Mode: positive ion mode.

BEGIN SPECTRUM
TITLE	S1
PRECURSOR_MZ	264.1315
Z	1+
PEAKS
(108.0810 m/z, 5) [C7H10N+]
(112.0760 m/z, 28) [C6H10NO+]
(122.0603 m/z, 2) [C7H8NO+]
(123.0792 m/z, 7) [C6H9N3+•]
(124.0827 m/z, 4)
(131.9115 m/z, 2)
(134.0965 m/z, 16) [C9H12N+]
(169.1338 m/z, 2) [C9H17N2O+]
(229.8842 m/z, 2)
(264.1318 m/z, 100) [precursor]
END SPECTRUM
[M+Na]+ of C11H19N3O3; a weak lead is CC(C)CC1NC(=O)C(CCC(N)=O)NC1=O or something close to it. Likely class: Carboxylic acids and derivatives. This ion alone may not settle the call. Estimated probability 0.58. It comes off at 2.2 min.

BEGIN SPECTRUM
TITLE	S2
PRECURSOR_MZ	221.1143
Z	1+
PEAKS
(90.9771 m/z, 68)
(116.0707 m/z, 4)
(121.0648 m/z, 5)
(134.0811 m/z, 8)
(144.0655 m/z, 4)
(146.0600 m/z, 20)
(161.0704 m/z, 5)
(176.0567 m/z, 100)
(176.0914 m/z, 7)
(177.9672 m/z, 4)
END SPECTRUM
Neutral losses: C2H7N to 176.0567. By mass alone: 134.0811 C5H12NO3+. Formula: undetermined. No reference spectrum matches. It comes off at 1.7 min.

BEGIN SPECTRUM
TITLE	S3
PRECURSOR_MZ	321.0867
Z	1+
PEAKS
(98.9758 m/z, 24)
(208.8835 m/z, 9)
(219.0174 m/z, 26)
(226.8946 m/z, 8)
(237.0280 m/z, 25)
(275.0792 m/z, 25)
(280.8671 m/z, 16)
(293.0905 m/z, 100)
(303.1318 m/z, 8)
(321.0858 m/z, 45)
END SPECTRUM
Likely metal adduct ion. Estimated probability 0.86. It comes off at 2.2 min.

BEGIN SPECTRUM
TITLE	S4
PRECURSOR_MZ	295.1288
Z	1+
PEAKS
(90.9771 m/z, 10)
(158.9642 m/z, 2)
(161.1073 m/z, 17) [C10H13N2+]
(163.0865 m/z, 100) [C9H11N2O+]
(225.9154 m/z, 2)
(295.1296 m/z, 5) [precursor]
END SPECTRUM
Tentative composition C14H19N2O5+. Estimated probability 0.60. It comes off at 2.2 min.

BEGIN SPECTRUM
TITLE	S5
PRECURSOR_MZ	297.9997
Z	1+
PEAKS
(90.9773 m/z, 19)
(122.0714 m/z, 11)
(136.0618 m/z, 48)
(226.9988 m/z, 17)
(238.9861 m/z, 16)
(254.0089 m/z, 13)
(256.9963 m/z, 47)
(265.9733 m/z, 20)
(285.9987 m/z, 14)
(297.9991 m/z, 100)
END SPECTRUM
Neutral losses: CH4O to 265.9733, CO2 to 254.0089. Formula: undetermined. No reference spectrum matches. It comes off at 1.6 min.

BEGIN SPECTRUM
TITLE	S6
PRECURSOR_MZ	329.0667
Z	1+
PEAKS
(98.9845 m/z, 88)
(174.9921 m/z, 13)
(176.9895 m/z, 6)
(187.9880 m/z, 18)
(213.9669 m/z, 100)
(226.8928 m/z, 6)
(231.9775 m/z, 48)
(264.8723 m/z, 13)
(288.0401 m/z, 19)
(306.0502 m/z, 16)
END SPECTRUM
Likely inorganic or metal-containing ion. Estimated probability 0.80. It comes off at 2.2 min.

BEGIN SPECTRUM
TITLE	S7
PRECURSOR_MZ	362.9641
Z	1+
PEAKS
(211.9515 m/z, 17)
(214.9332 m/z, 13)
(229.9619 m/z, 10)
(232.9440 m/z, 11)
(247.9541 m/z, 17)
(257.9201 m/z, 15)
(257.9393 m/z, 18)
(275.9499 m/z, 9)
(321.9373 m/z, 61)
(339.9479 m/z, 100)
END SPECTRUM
Likely inorganic or metal-containing ion. Estimated probability 0.80. It comes off at 1.4 min.

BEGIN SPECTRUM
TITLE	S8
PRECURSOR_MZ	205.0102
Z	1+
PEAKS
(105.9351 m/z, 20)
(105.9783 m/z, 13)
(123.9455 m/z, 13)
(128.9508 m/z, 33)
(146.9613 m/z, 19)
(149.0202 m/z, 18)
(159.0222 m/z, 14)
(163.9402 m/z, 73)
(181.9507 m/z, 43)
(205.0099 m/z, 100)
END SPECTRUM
Likely inorganic or metal-containing ion. Estimated probability 0.65. It comes off at 1.4 min.

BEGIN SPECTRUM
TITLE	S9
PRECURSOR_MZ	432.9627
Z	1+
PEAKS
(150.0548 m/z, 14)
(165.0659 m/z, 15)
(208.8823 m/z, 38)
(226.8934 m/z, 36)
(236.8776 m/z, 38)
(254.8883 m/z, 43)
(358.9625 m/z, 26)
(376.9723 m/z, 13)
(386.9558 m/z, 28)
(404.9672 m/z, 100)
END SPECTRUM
Likely inorganic or metal-containing ion. Estimated probability 0.80. It comes off at 2.2 min.

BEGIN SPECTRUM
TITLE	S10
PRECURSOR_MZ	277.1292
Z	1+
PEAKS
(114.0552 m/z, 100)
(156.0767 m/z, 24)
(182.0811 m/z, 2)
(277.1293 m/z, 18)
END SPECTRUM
Tentative formulas, best first: C13H17N4O3+ (score 0.88, explains 83%). The first would be C13H16N4O3 as [M+H]+. Assuming C13H17N4O3+: fragment formulas: 156.0767 C6H10N3O2+, 114.0552 C5H8NO2+. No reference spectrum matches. It comes off at 2.7 min.

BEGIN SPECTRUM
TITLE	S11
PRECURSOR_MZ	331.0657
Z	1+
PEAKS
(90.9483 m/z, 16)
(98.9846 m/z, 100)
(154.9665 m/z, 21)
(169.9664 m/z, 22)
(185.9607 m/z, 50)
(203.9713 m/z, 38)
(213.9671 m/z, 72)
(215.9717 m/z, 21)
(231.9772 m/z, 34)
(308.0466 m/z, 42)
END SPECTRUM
Likely inorganic or metal-containing ion. Estimated probability 0.80. It comes off at 2.0 min.

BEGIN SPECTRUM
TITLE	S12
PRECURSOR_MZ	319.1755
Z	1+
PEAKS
(105.0340 m/z, 4) [C7H5O+]
(112.0871 m/z, 36) [C5H10N3+]
(124.0870 m/z, 4) [C6H10N3+]
(162.1024 m/z, 7) [C9H12N3+]
(180.1130 m/z, 57) [C9H14N3O+]
(198.1236 m/z, 62) [C9H16N3O2+]
(233.1395 m/z, 32) [C12H17N4O+]
(283.1549 m/z, 4) [C16H19N4O+]
(301.1656 m/z, 14) [C16H21N4O2+]
(319.1761 m/z, 100) [precursor]
END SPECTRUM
Likely formula C16H22N4O3 ([M+H]+, ion C16H23N4O3+). This scan alone may not settle the call. Estimated probability 0.73. It comes off at 2.5 min.

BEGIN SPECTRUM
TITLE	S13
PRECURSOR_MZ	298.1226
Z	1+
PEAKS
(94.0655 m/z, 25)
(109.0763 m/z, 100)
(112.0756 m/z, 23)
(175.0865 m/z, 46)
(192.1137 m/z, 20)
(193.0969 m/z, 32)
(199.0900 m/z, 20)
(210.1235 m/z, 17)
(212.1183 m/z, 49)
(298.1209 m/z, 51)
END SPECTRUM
Tentative formulas, best first: C13H20N3O3S+ (score 0.71, explains 86%). The first would be C13H19N3O3S as [M+H]+. Assuming C13H20N3O3S+: peaks explained: 212.1183 C13H14N3+, 210.1235 C10H16N3O2+, 199.0900 C9H15N2OS+, 193.0969 C10H13N2O2+, 192.1137 C10H14N3O+, 175.0865 C10H11N2O+, 112.0756 C6H10NO+, 109.0763 C6H9N2+, 94.0655 C6H8N+. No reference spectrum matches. It comes off at 2.7 min.

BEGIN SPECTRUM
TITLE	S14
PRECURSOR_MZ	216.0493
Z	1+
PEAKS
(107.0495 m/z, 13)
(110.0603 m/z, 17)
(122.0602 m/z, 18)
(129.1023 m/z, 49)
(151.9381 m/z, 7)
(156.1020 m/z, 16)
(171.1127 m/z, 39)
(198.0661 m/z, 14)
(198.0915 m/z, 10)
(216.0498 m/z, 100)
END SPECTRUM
By mass alone: 110.0603 C6H8NO+. Formula: undetermined. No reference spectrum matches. It comes off at 1.5 min.

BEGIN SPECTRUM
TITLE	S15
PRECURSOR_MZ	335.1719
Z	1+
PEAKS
(112.0871 m/z, 11) [C5H10N3+]
(123.0791 m/z, 4)
(146.0601 m/z, 8) [C9H8NO+]
(166.0972 m/z, 25) [C8H12N3O+]
(196.1080 m/z, 100) [C9H14N3O2+]
(214.1183 m/z, 46) [C9H16N3O3+]
(233.1385 m/z, 7)
(270.8378 m/z, 5)
(317.1606 m/z, 23) [C16H21N4O3+]
(335.1708 m/z, 61) [precursor]
END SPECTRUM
Tentative composition C16H23N4O4+. Estimated probability 0.64. It comes off at 2.3 min.

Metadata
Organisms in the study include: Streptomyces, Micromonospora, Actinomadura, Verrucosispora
Mass spectrometer: Q Exactive
This injection: method: Q Exactive, C18, positive mode; extract: ethyl acetate; material: bacterial culture crude extract; time: 7 days; strain: PTE-061; medium: medium A1
Data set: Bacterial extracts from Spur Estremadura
